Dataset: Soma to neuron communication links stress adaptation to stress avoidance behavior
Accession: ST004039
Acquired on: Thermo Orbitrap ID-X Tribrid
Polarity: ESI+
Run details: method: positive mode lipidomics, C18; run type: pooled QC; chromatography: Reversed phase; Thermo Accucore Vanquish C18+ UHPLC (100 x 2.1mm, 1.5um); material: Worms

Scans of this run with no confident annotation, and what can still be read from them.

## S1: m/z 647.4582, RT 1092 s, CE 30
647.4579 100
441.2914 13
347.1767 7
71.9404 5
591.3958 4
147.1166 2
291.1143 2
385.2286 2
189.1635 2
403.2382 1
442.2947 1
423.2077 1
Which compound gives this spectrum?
Tentatively Irgafos 168, CC(C)(C)c1ccc(OP(Oc2ccc(C(C)(C)C)cc2C(C)(C)C)Oc2ccc(C(C)(C)C)cc2C(C)(C)C)c(C(C)(C)C)c1 (C42H63O3P, [M+H]+). Class: Benzene and substituted derivatives. (p = 0.60).
Ranked candidates for C42H63O3P [M+H]+: Irgafos 168, CC(C)(C)c1ccc(OP(Oc2ccc(C(C)(C)C)cc2C(C)(C)C)Oc2ccc(C(C)(C)C)cc2C(C)(C)C)c(C(C)(C)C)c1, p=60% | tris(3,5-ditert-butylphenyl) phosphite, CC(C)(C)c1cc(OP(Oc2cc(C(C)(C)C)cc(C(C)(C)C)c2)Oc2cc(C(C)(C)C)cc(C(C)(C)C)c2)cc(C(C)(C)C)c1, p=4% | not listed, p=36%
Peak assignments: 647.4579: precursor | 591.3958: C38H56O3P+ | 423.2077: C26H32O3P+ | 403.2382: C24H36O3P+ | 347.1767: C20H28O3P+ | 291.1143: C16H20O3P+ | 189.1635: C14H21+ | 147.1166: C11H15+

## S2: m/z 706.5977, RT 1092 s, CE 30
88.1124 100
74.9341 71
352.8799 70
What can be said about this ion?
Ion formula C43H80NO6+; adduct and structure open. This scan alone may not settle the call. The spectrum may be mixed.

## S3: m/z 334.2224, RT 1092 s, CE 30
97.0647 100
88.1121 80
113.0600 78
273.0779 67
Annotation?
Tentative composition C16H32NO6+. (p = 0.54) The spectrum may be mixed.
Peak assignments: 113.0600: C6H9O2+ | 97.0647: C6H9O+ | 88.1121: C5H14N+

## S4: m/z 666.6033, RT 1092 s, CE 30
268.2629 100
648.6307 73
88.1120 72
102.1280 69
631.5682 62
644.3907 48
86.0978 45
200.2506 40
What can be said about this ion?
Tentative composition C41H80NO5+.

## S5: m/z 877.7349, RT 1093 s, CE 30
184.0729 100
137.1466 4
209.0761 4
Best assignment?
Ion formula C49H102N2O8P+; adduct and structure open. This scan alone may not settle the call. (p = 0.95).
Peak assignments: 184.0729: C5H15NO4P+

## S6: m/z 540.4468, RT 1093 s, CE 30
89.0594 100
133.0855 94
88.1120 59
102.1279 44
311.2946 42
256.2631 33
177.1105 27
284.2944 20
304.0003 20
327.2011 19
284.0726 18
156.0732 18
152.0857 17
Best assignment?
Ion formula C28H62NO8+; adduct and structure open. Class: Organooxygen compounds. This scan alone may not settle the call. (p = 0.97) The spectrum may be mixed.
Peak assignments: 327.2011: C14H31O8+ | 284.2944: C18H38NO+ | 256.2631: C16H34NO+

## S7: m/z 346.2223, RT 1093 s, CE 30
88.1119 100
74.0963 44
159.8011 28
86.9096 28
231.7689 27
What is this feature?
Tentative composition C17H32NO6+. (p = 0.89).
Ranked candidates for C17H28O6 [M+NH4]+: CCCCCCCCCCC(C(=O)O)C1(C(=O)O)CCC(=O)O1, p=26% | not listed, p=74%
Peak assignments: 88.1119: C5H14N+ | 74.0963: C4H12N+

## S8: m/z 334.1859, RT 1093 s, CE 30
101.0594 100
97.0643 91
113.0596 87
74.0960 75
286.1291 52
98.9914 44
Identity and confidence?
Tentative composition C15H28NO7+. This scan alone may not settle the call. (p = 0.89).
Peak assignments: 113.0596: C6H9O2+ | 101.0594: C5H9O2+ | 97.0643: C6H9O+ | 74.0960: C4H12N+

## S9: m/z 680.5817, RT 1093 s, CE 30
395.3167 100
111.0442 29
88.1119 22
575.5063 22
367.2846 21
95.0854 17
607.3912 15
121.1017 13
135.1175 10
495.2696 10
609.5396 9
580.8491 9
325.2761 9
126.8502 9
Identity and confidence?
Ion formula C41H78NO6+; adduct and structure open. Class: Glycerolipids. (p = 0.97).
Peak assignments: 575.5063: C40H65NO+• | 367.2846: C22H39O4+ | 135.1175: C10H15+ | 121.1017: C9H13+ | 111.0442: C6H7O2+ | 95.0854: C7H11+

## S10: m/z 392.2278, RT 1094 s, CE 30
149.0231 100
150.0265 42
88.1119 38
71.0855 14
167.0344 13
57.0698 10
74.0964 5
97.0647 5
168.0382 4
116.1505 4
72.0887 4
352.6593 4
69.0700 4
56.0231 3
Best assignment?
Tentative composition C18H34NO8+. Another ion of the same compound would help confirm this. (p = 0.61) The spectrum may be mixed.
Peak assignments: 167.0344: C8H7O4+ | 149.0231: C8H5O3+ | 97.0647: C6H9O+ | 88.1119: C5H14N+ | 74.0964: C4H12N+ | 71.0855: C5H11+ | 57.0698: C4H9+

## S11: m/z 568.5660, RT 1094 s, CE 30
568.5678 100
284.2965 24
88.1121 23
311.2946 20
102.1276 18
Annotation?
Tentative composition C36H74NO3+. This scan alone may not settle the call. (p = 0.88) The spectrum may be mixed.
Peak assignments: 568.5678: precursor | 311.2946: C20H39O2+ | 102.1276: C6H16N+ | 88.1121: C5H14N+

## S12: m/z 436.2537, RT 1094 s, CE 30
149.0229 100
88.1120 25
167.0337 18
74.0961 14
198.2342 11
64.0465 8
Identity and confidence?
Low-mass fragments fit 88.1120 C5H14N+, 74.0961 C4H12N+. The spectrum may be mixed.

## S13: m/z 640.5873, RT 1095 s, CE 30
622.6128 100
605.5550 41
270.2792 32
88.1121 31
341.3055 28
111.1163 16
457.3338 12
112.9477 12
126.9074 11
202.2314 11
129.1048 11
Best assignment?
Ion formula C39H78NO5+; adduct and structure open. Some main peaks are unassigned, so the spectrum may be mixed.

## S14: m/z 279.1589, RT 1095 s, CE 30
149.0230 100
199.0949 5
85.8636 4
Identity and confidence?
Likely formula C16H22O4 ([M+H]+, ion C16H23O4+). (p = 0.73).
Ranked candidates for C16H22O4 [M+H]+: Dibutyl phthalate, CCCCOC(=O)c1ccccc1C(=O)OCCCC, p=26% | Octyl hydrogen phthalate, CCCCCCCCOC(=O)c1ccccc1C(=O)O, p=5% | Diisobutyl phthalate, CC(C)COC(=O)c1ccccc1C(=O)OCC(C)C, p=5% | MEHP, CCCCC(CC)COC(=O)c1ccccc1C(=O)O, p=3% | not listed, p=61%
Peak assignments: 149.0230: C8H5O3+

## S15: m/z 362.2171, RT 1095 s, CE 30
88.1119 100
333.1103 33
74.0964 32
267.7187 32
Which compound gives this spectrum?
Tentative composition C17H32NO7+. This scan alone may not settle the call. (p = 0.76)

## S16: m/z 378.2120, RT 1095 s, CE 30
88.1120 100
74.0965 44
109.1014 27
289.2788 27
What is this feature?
Tentative composition C17H32NO8+. This scan alone may not settle the call. (p = 0.83).
Peak assignments: 109.1014: C8H13+ | 88.1120: C5H14N+ | 74.0965: C4H12N+

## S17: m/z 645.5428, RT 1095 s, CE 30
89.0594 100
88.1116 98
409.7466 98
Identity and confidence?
Tentative composition C39H74NaO5+. Another ion of the same compound would help confirm this.

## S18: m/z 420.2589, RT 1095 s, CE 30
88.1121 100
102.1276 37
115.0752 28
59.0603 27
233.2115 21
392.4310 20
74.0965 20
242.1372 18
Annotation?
Tentative composition C20H38NO8+. (p = 0.62).
Peak assignments: 242.1372: C12H20NO4+ | 233.2115: C13H29O3+ | 115.0752: C6H11O2+ | 102.1276: C6H16N+ | 88.1121: C5H14N+ | 74.0965: C4H12N+

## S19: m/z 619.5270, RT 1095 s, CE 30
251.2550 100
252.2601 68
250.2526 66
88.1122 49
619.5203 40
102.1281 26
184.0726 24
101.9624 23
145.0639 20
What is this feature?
Ion formula C37H72NaO5+; adduct and structure open. Another ion of the same compound would help confirm this. Some main peaks are unassigned, so the spectrum may be mixed.

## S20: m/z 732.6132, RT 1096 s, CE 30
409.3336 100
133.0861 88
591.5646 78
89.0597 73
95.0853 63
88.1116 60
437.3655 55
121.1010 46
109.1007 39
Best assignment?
Tentative composition C45H82NO6+. This scan alone may not settle the call. (p = 0.88).
Peak assignments: 121.1010: C9H13+ | 109.1007: C8H13+ | 95.0853: C7H11+

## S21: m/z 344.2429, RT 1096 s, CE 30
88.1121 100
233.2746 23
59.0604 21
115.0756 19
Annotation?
Ion formula C18H34NO5+; adduct and structure open. This scan alone may not settle the call. (p = 0.90) The spectrum may be mixed.
Peak assignments: 115.0756: C6H11O2+ | 88.1121: C5H14N+

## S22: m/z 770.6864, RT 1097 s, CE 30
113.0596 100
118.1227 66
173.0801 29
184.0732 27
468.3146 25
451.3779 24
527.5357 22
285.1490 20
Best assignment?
Tentative composition C46H92NO7+. (p = 0.60) The spectrum may be mixed.
Peak assignments: 184.0732: C9H12O4+• | 173.0801: C8H13O4+ | 113.0596: C6H9O2+

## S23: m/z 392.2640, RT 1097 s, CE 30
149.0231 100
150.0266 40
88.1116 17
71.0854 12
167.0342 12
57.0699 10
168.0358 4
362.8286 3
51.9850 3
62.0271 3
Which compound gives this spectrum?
Tentative composition C19H38NO7+. Another ion of the same compound would help confirm this. (p = 0.72) The spectrum may be mixed.
Peak assignments: 167.0342: C8H7O4+ | 149.0231: C8H5O3+ | 88.1116: C5H14N+ | 71.0854: C5H11+ | 57.0699: C4H9+

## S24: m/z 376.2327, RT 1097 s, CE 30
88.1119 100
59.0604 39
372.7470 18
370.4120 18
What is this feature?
Tentative composition C18H34NO7+. Another ion of the same compound would help confirm this. (p = 0.61).
Peak assignments: 88.1119: C5H14N+

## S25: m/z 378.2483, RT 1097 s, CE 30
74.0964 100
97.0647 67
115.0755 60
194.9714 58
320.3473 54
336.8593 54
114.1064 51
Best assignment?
Tentative composition C18H36NO7+. This scan alone may not settle the call. (p = 0.72) The spectrum may be mixed.
Peak assignments: 115.0755: C6H11O2+ | 97.0647: C6H9O+ | 74.0964: C4H12N+

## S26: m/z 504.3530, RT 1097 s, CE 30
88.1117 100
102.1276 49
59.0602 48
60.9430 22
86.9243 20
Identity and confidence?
Low-mass fragments fit 102.1276 C6H16N+, 88.1117 C5H14N+, 59.0602 C2H7N2+. The spectrum may be mixed.

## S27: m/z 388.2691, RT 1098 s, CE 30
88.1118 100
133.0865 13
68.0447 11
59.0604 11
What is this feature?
Tentative composition C20H38NO6+. This scan alone may not settle the call. (p = 0.73).
Peak assignments: 133.0865: C6H13O3+ | 88.1118: C5H14N+

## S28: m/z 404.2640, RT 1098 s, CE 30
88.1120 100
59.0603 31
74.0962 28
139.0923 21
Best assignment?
Tentative composition C20H38NO7+. This scan alone may not settle the call. (p = 0.84).
Peak assignments: 88.1120: C5H14N+ | 74.0962: C4H12N+

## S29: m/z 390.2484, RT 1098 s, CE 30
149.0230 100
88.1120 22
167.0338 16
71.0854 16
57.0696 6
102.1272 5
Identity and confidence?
Low-mass fragments fit 102.1272 C6H16N+, 88.1120 C5H14N+, 71.0854 C5H11+, 57.0696 C4H9+.
